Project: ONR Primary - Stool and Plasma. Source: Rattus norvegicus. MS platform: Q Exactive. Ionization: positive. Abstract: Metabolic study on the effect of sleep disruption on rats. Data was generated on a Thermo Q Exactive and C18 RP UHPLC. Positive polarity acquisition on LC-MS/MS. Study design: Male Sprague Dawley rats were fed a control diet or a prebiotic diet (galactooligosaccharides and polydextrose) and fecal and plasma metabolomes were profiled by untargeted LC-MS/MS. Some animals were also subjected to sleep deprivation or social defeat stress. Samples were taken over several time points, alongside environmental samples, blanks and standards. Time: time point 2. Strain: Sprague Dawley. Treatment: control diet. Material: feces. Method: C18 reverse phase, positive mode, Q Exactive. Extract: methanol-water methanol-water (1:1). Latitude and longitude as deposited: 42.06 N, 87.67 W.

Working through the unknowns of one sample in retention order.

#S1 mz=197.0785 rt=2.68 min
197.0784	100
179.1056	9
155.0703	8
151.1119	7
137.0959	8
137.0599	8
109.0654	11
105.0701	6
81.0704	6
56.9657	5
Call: Ion formula probably C8H14NaO4+. This ion alone may not settle the call.

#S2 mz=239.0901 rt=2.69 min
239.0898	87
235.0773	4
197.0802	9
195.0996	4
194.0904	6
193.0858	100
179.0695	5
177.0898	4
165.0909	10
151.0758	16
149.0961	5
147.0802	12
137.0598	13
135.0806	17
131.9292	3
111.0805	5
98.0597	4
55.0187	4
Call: Losses from the precursor: CH2O2 to 193.0858. By mass alone: 151.0758 C9H11O2+, 149.0961 C10H13O+, 135.0806 C9H11O+. Candidate ion formulas, none certain: C6H16N4O4P+, score 0.46. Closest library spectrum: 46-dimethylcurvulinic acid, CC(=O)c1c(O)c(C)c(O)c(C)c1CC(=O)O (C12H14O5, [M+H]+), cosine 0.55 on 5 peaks; too weak to name it.

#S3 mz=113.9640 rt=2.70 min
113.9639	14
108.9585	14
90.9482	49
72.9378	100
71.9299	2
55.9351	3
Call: Probably not a sample metabolite as such: iron adduct ion, FeC2H4NO+.

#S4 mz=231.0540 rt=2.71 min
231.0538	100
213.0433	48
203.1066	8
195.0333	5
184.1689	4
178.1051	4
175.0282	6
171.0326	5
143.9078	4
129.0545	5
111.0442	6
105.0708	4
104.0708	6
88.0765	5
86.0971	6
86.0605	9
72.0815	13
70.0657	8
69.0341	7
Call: Likely metal adduct ion. A better scan would help confirm this.

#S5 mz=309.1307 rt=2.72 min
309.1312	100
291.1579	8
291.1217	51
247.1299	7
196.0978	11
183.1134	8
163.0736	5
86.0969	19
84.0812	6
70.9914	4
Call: Losses from the precursor: H2O to 291.1217. By mass alone: 86.0969 C5H12N+, 84.0812 C5H10N+.

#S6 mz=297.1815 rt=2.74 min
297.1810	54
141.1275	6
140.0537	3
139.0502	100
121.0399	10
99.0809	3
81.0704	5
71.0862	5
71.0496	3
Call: By mass alone: 141.1275 C9H17O+, 139.0502 C6H7N2O2+. Candidate ion formulas, none certain: C15H25N2O4+, score 0.43.

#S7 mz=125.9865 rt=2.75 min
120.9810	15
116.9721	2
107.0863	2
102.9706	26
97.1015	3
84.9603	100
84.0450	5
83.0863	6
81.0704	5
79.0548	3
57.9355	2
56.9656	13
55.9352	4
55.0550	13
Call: Probably not a sample metabolite as such: calcium adduct ion, CaC3H4NO2+.

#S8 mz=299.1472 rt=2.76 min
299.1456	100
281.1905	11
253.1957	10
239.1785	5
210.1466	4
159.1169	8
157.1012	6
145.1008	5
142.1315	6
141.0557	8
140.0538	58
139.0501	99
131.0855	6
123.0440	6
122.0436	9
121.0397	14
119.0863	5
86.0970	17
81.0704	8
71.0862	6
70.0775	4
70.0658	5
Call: By mass alone: 159.1169 C12H15+, 139.0501 C6H7N2O2+, 86.0970 C5H12N+, 81.0704 C6H9+, 71.0862 C5H11+.

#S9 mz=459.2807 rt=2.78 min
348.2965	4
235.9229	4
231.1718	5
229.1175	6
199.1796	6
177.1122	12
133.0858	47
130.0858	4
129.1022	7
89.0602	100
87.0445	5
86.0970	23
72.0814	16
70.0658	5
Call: By mass alone: 133.0858 C6H13O3+, 129.1022 C6H13N2O+, 89.0602 C4H9O2+, 86.0970 C5H12N+, 72.0814 C4H10N+.

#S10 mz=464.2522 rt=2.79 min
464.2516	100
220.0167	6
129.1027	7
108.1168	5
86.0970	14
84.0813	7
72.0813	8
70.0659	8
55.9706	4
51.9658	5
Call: Ion formula probably C25H35N3NaO4+. This ion alone may not settle the call.

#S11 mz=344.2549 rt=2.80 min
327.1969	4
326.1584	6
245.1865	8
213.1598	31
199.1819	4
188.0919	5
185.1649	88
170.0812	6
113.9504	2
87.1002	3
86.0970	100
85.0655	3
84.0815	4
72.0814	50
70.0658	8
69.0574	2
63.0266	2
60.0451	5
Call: [M+H]+ of C17H33N3O4; a weak lead is Val-Leu-Ile, CCC(C)C(NC(=O)C(CC(C)C)NC(=O)C(N)C(C)C)C(=O)O or something close to it. Likely class: Polypeptides.
Candidates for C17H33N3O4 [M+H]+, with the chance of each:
6% Val-Ile-Ile, CCC(C)C(NC(=O)C(NC(=O)C(N)C(C)C)C(C)CC)C(=O)O
4% Val-Ile-Leu, CCC(C)C(NC(=O)C(N)C(C)C)C(=O)NC(CC(C)C)C(=O)O
3% Val-Leu-Ile, CCC(C)C(NC(=O)C(CC(C)C)NC(=O)C(N)C(C)C)C(=O)O
87% none of these

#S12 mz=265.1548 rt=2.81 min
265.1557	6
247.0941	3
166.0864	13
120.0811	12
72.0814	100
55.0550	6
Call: Likely Valylphenylalanine, CC(C)C(N)C(=O)NC(Cc1ccccc1)C(=O)O or a close isomer (C14H20N2O3, [M+H]+).
Candidates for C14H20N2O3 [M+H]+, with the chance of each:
42% Valylphenylalanine, CC(C)C(N)C(=O)NC(Cc1ccccc1)C(=O)O
58% none of these

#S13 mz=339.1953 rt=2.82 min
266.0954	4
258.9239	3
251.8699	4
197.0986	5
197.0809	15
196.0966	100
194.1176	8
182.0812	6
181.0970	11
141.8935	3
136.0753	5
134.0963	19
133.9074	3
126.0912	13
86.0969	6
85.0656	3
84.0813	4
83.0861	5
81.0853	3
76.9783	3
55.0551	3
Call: By mass alone: 134.0963 C9H12N+, 126.0912 C7H12NO+, 86.0969 C5H12N+, 83.0861 C6H11+.

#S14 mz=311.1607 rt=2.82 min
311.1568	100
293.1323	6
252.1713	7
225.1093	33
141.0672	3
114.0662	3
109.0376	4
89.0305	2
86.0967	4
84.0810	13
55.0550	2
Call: By mass alone: 114.0662 C4H8N3O+, 86.0967 C5H12N+, 84.0810 C5H10N+.

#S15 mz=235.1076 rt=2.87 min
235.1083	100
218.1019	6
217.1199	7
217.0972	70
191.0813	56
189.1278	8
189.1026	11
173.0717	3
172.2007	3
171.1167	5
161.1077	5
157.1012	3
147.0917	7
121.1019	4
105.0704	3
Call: Losses from the precursor: H2O to 217.0972, CH2O2 to 189.1026. [M+H]+ of C12H14N2O3; best candidate, uncertain: 4-(2-hydroxyethyl)-6,7-dimethyl-1H-quinoxaline-2,3-dione, Cc1cc2[nH]c(=O)c(=O)n(CCO)c2cc1C.
Candidates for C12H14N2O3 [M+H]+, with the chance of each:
55% 4-(2-hydroxyethyl)-6,7-dimethyl-1H-quinoxaline-2,3-dione, Cc1cc2[nH]c(=O)c(=O)n(CCO)c2cc1C
45% none of these
